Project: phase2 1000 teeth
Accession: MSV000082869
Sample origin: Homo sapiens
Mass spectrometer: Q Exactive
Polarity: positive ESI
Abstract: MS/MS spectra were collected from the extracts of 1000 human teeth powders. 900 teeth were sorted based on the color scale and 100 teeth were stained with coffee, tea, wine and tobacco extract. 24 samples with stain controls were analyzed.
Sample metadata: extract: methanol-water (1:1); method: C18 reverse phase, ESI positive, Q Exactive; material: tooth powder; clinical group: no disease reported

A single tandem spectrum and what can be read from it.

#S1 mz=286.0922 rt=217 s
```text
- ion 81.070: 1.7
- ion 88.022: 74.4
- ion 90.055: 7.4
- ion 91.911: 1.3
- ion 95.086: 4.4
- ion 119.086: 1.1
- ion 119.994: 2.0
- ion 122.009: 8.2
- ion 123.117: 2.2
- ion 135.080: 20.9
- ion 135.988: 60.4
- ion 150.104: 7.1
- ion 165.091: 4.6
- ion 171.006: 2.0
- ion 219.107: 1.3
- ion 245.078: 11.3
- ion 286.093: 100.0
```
Tentative composition C12H16NO7+. This spectrum alone may not be enough to confirm it.
